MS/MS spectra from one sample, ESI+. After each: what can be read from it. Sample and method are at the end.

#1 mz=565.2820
83.050 8 C5H7O+
87.045 6 C4H7O2+
89.060 19 C4H9O2+
99.044 13 C5H7O2+
103.076 17 C5H11O2+
111.044 19 C6H7O2+
129.055 8 C6H9O3+
133.086 10
155.070 100
156.074 8
173.081 41
217.107 27 C10H17O5+
219.076 8
261.133 7 C12H21O6+
350.100 17
367.139 7
389.180 15 C18H29O9+
433.207 6 C20H33O10+
Best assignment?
Ion formula probably C26H45O13+. A better scan would help confirm this. Confidence 0.78. Retention time: 4.3 min.

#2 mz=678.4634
87.044 8 C4H7O2+
87.081 24 C5H11O+
89.060 52 C4H9O2+
103.076 100 C5H11O2+
104.079 7
117.091 9 C6H13O2+
131.107 46 C7H15O2+
132.110 4
133.086 13
147.101 41 C7H15O3+
148.105 3
149.071 2
155.070 4
175.133 20 C9H19O3+
177.113 6 C8H17O4+
189.102 3
191.128 3
464.181 3
What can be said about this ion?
Ion formula probably C31H68NO14+. Confidence 0.75. Retention time: 4.3 min.

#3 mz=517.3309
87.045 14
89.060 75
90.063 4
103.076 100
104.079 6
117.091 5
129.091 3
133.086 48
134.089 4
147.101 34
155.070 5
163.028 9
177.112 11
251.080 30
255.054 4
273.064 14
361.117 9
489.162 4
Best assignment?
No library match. Tentative formulas, best first: C26H49N2O6S+ (score 0.25, explains 85%). Small ions: 89.060 C4H9O2+, 87.045 C4H7O2+. Commonly read as 89.060 (polyethylene glycol unit), though other structures fit. Retention time: 4.3 min.

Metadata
Sample origin: Homo sapiens
MS platform: Q Exactive
Study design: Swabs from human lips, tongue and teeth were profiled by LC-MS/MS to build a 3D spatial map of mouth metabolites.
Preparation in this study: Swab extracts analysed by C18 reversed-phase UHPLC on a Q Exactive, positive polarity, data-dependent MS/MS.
Material: mouth swab
Method: C18 RP-UHPLC, Q Exactive, positive mode
Title: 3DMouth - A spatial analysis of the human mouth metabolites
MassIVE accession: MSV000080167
